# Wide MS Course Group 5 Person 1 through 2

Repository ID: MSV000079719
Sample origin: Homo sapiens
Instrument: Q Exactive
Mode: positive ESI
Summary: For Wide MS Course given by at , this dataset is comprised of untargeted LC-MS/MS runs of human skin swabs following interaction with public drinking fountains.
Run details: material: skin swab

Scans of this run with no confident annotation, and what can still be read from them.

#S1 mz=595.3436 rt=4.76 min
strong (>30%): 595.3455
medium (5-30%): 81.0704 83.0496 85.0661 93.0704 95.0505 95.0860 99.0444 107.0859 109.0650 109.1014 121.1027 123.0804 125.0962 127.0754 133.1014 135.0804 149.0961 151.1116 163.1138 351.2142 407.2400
Fragments with one fitting formula: 135.0804 C9H11O+, 133.1014 C10H13+, 127.0754 C7H11O2+, 109.1014 C8H13+, 109.0650 C7H9O+, 107.0859 C8H11+, 99.0444 C5H7O2+, 95.0860 C7H11+, 93.0704 C7H9+, 83.0496 C5H7O+, 81.0704 C6H9+.

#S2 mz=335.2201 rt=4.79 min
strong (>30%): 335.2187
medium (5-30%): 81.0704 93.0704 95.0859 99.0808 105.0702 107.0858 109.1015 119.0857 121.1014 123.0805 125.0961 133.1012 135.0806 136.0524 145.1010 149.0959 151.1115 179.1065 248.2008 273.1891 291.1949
Fragments with one fitting formula: 145.1010 C11H13+, 135.0806 C9H11O+, 133.1012 C10H13+, 121.1014 C9H13+, 119.0857 C9H11+, 109.1015 C8H13+, 107.0858 C8H11+, 105.0702 C8H9+, 99.0808 C6H11O+, 95.0859 C7H11+, 93.0704 C7H9+, 81.0704 C6H9+.

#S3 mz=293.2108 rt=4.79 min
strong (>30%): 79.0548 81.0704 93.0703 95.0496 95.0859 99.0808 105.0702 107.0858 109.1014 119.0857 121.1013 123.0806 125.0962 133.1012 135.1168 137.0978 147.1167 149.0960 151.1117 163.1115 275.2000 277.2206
Losses from the precursor: H2O to 275.2000. Fragments with one fitting formula: 147.1167 C11H15+, 135.1168 C10H15+, 133.1012 C10H13+, 121.1013 C9H13+, 119.0857 C9H11+, 109.1014 C8H13+, 107.0858 C8H11+, 105.0702 C8H9+, 99.0808 C6H11O+, 95.0859 C7H11+, 95.0496 C6H7O+, 93.0703 C7H9+, 81.0704 C6H9+, 79.0548 C6H7+.

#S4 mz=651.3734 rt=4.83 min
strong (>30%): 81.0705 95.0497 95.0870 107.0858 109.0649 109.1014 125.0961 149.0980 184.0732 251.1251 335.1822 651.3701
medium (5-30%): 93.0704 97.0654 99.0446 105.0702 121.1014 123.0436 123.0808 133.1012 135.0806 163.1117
Fragments with one fitting formula: 135.0806 C9H11O+, 133.1012 C10H13+, 121.1014 C9H13+, 109.1014 C8H13+, 109.0649 C7H9O+, 107.0858 C8H11+, 105.0702 C8H9+, 99.0446 C5H7O2+, 97.0654 C6H9O+, 95.0497 C6H7O+, 93.0704 C7H9+, 81.0705 C6H9+.

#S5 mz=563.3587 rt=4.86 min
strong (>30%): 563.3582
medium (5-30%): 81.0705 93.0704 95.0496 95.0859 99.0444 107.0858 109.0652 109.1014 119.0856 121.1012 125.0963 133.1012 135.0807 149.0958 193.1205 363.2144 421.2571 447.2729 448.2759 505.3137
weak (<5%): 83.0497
Tentative formulas, best first: C32H51O8+, score 0.55. Assuming C32H51O8+: fragments: 505.3137 C29H45O7+, 447.2729 C26H39O6+, 421.2571 C24H37O6+, 149.0958 C10H13O+, 135.0807 C9H11O+, 133.1012 C10H13+, 121.1012 C9H13+, 119.0856 C9H11+, 109.1014 C8H13+, 109.0652 C7H9O+, 107.0858 C8H11+, 99.0444 C5H7O2+, 95.0859 C7H11+, 95.0496 C6H7O+, 93.0704 C7H9+, 83.0497 C5H7O+, 81.0705 C6H9+.

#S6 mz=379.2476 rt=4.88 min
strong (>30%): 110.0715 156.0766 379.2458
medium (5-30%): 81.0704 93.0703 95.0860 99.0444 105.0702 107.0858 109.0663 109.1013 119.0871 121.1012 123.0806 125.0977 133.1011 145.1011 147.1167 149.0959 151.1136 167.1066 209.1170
Fragments with one fitting formula: 156.0766 C6H10N3O2+, 147.1167 C11H15+, 145.1011 C11H13+, 133.1011 C10H13+, 121.1012 C9H13+, 109.1013 C8H13+, 107.0858 C8H11+, 105.0702 C8H9+, 99.0444 C5H7O2+, 95.0860 C7H11+, 93.0703 C7H9+, 81.0704 C6H9+.

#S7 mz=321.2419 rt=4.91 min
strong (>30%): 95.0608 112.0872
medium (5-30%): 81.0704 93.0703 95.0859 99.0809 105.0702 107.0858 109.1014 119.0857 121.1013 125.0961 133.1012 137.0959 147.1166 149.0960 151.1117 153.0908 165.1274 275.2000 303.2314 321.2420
Likely formula C20H32O3 ([M+H]+, ion C20H33O3+).

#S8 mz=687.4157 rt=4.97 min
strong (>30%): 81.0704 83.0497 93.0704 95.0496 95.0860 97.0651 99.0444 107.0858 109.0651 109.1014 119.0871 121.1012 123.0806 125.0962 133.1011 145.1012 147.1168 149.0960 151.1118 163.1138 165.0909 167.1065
Fragments with one fitting formula: 151.1118 C10H15O+, 147.1168 C11H15+, 145.1012 C11H13+, 133.1011 C10H13+, 121.1012 C9H13+, 109.1014 C8H13+, 109.0651 C7H9O+, 107.0858 C8H11+, 99.0444 C5H7O2+, 97.0651 C6H9O+, 95.0860 C7H11+, 95.0496 C6H7O+, 93.0704 C7H9+, 83.0497 C5H7O+, 81.0704 C6H9+.
